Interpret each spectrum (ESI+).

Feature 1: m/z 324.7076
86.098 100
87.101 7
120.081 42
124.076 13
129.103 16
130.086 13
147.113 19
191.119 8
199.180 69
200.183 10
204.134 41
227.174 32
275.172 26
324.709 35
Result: Low-mass fragments fit 124.076 C7H10NO+, 120.081 C8H10N+. Possible markers: 120.081 (phenylalanine immonium). RT 2.6 min.

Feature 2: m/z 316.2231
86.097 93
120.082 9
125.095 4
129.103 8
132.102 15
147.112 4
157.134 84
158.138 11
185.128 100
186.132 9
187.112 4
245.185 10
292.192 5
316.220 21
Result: C15H30N3O4+; most likely C15H29N3O4 as [M+H]+. No structure assigned. This scan alone may not settle the call. Estimated probability 0.74. RT 2.6 min.
Peaks: 86.097 C5H12N+; 129.103 C6H13N2O+; 132.102 C6H14NO2+; 147.112 C6H15N2O2+; 157.134 C8H17N2O+; 185.128 C9H17N2O2+; 187.112 C13H15O+
Structure candidates for C15H29N3O4 [M+H]+, most likely first: Leu-Ala-Leu, CC(C)CC(N)C(=O)NC(C)C(=O)NC(CC(C)C)C(=O)O, p=0.11; Ala-Ile-Ile, CCC(C)C(NC(=O)C(NC(=O)C(C)N)C(C)CC)C(=O)O, p=0.05; Ala-Leu-Leu, CC(C)CC(NC(=O)C(CC(C)C)NC(=O)C(C)N)C(=O)O, p=0.04; Ala-Ile-Leu, CCC(C)C(NC(=O)C(C)N)C(=O)NC(CC(C)C)C(=O)O, p=0.03; Ala-Leu-Ile, CCC(C)C(NC(=O)C(CC(C)C)NC(=O)C(C)N)C(=O)O, p=0.03; something else, p=0.74

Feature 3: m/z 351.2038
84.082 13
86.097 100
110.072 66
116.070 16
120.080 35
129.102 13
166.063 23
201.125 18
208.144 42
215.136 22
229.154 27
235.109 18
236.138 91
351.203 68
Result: Best ion formula, uncertain: C17H27N4O4+. This scan alone may not settle the call. Estimated probability 0.77. RT 2.6 min.
Peaks: 84.082 C5H10N+; 86.097 C5H12N+; 110.072 C5H8N3+; 129.102 C6H13N2O+; 166.063 C9H10O3+•; 201.125 C9H17N2O3+; 208.144 C11H18N3O+; 229.154 C11H21N2O3+; 235.109 C12H15N2O3+; 351.203 precursor

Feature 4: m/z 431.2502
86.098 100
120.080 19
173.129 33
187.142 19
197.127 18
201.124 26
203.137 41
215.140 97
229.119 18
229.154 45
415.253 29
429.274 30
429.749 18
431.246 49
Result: Ion formula C19H35N4O7+; adduct and structure open. This scan alone may not settle the call. RT 2.6 min.

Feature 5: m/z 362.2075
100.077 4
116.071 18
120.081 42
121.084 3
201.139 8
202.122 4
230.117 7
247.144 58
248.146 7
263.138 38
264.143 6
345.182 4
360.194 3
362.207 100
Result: Tentatively Val-Phe-Pro, CC(C)C(N)C(=O)NC(Cc1ccccc1)C(=O)N1CCCC1C(=O)O or a related isomer (C19H27N3O4, [M+H]+). Likely class: Carboxylic acids and derivatives. Estimated probability 0.52. RT 2.6 min.
Peaks: 100.077 C5H10NO+; 116.071 C5H10NO2+; 120.081 C8H10N+; 201.139 C13H17N2+; 202.122 C13H16NO+; 230.117 C14H16NO2+; 247.144 C14H19N2O2+; 263.138 C14H19N2O3+; 345.182 C19H25N2O4+; 362.207 precursor

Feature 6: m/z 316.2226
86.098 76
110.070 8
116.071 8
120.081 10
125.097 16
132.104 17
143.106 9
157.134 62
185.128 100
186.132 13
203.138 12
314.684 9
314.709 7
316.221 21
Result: Best ion formula, uncertain: C15H30N3O4+. This scan alone may not settle the call. RT 2.6 min.

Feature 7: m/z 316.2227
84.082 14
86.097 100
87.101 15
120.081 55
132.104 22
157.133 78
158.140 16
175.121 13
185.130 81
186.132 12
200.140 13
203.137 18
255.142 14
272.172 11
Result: C15H30N3O4+; most likely C15H29N3O4 as [M+H]+. No structure assigned. This scan alone may not settle the call. Estimated probability 0.74. RT 2.6 min.
Peaks: 86.097 C5H12N+; 120.081 C8H10N+; 157.133 C8H17N2O+; 200.140 C9H18N3O2+
Structure candidates for C15H29N3O4 [M+H]+, most likely first: Leu-Ala-Leu, CC(C)CC(N)C(=O)NC(C)C(=O)NC(CC(C)C)C(=O)O, p=0.11; Ala-Ile-Ile, CCC(C)C(NC(=O)C(NC(=O)C(C)N)C(C)CC)C(=O)O, p=0.05; Ala-Leu-Leu, CC(C)CC(NC(=O)C(CC(C)C)NC(=O)C(C)N)C(=O)O, p=0.04; Ala-Ile-Leu, CCC(C)C(NC(=O)C(C)N)C(=O)NC(CC(C)C)C(=O)O, p=0.03; Ala-Leu-Ile, CCC(C)C(NC(=O)C(CC(C)C)NC(=O)C(C)N)C(=O)O, p=0.03; something else, p=0.74

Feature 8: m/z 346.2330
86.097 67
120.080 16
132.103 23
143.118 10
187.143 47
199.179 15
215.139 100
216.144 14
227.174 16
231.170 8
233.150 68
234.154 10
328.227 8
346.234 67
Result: Tentatively Ile-Thr-Leu, CCC(C)C(N)C(=O)NC(C(=O)NC(CC(C)C)C(=O)O)C(C)O or a related isomer (C16H31N3O5, [M+H]+). Likely class: Polypeptides. Estimated probability 0.51. RT 2.7 min.
Peaks: 86.097 C5H12N+; 132.103 C6H14NO2+; 143.118 C7H15N2O+; 215.139 C10H19N2O3+; 231.170 C11H23N2O3+; 233.150 C10H21N2O4+; 346.234 precursor

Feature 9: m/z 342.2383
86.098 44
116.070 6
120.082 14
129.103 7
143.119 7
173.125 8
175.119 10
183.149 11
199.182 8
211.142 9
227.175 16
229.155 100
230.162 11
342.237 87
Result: Low-mass fragments fit 143.119 C7H15N2O+, 129.103 C6H13N2O+, 120.082 C8H10N+. RT 2.7 min.

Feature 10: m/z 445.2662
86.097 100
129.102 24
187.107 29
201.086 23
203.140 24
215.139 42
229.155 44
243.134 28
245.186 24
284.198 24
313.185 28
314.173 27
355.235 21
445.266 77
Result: C20H37N4O7+; most likely C20H36N4O7 as [M+H]+. No structure assigned. Estimated probability 0.83. RT 2.7 min.
Peaks: 86.097 C5H12N+; 129.102 C6H13N2O+; 187.107 C8H15N2O3+; 201.086 C8H13N2O4+; 203.140 C9H19N2O3+; 215.139 C10H19N2O3+; 229.155 C11H21N2O3+; 243.134 C11H19N2O4+; 245.186 C12H25N2O3+; 284.198 C14H26N3O3+; 355.235 C17H31N4O4+; 445.266 precursor

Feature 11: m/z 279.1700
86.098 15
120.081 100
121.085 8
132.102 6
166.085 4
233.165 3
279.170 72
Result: Tentatively H-Phe-Leu-OH, CC(C)CC(NC(=O)C(N)Cc1ccccc1)C(=O)O or a related isomer (C15H22N2O3, [M+H]+). Likely class: Carboxylic acids and derivatives. Estimated probability 0.55. RT 2.7 min.
Peaks: 120.081 C8H10N+; 132.102 C6H14NO2+; 279.170 precursor

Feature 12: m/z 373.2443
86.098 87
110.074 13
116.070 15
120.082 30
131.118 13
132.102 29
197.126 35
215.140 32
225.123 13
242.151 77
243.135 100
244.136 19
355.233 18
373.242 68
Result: Low-mass fragments fit 132.102 C6H14NO2+, 131.118 C6H15N2O+. RT 2.7 min.

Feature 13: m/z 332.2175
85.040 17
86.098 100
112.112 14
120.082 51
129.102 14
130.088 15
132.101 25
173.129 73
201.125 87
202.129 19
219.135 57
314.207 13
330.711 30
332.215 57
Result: Mass differences fit H2O to 314.207. Low-mass fragments fit 173.129 C8H17N2O2+, 129.102 C6H13N2O+, 112.112 C7H14N+, 85.040 C3H5N2O+. RT 2.7 min.

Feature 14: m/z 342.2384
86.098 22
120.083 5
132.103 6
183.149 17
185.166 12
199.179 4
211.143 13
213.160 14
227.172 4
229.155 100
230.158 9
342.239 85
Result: Tentatively diprotin A, CCC(C)C(N)C(=O)N1CCCC1C(=O)NC(C(=O)O)C(C)CC or a related isomer (C17H31N3O4, [M+H]+). This scan alone may not settle the call. Estimated probability 0.54. RT 2.8 min.
Peaks: 86.098 C5H12N+; 132.103 C6H14NO2+; 183.149 C10H19N2O+; 185.166 C10H21N2O+; 213.160 C11H21N2O2+; 229.155 C11H21N2O3+; 342.239 precursor
Structure candidates for C17H31N3O4 [M+H]+, most likely first: diprotin A, CCC(C)C(N)C(=O)N1CCCC1C(=O)NC(C(=O)O)C(C)CC, p=0.34; CCC(C)C(N)C(=O)N1CCC(C(=O)NC(C(=O)O)C(C)C)CC1, p=0.05; Leu-Pro-Ile, CCC(C)C(NC(=O)C1CCCN1C(=O)C(N)CC(C)C)C(=O)O, p=0.04; Ile-Pro-Leu, CCC(C)C(N)C(=O)N1CCCC1C(=O)NC(CC(C)C)C(=O)O, p=0.04; something else, p=0.53

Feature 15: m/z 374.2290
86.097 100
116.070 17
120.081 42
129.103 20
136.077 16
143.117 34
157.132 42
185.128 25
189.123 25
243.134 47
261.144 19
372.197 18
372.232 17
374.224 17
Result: Best ion formula, uncertain: C17H32N3O6+. Estimated probability 0.59. RT 2.8 min.
Peaks: 86.097 C5H12N+; 120.081 C8H10N+; 129.103 C6H13N2O+; 136.077 C8H10NO+; 143.117 C7H15N2O+; 189.123 C8H17N2O3+; 243.134 C11H19N2O4+; 261.144 C11H21N2O5+

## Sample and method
Species: Mus musculus
MS platform: maXis
Study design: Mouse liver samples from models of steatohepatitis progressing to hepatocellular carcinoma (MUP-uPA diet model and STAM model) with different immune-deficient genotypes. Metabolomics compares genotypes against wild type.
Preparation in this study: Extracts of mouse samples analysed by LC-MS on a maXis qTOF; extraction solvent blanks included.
Model: MUP-uPA
Genotype: wild type
Project: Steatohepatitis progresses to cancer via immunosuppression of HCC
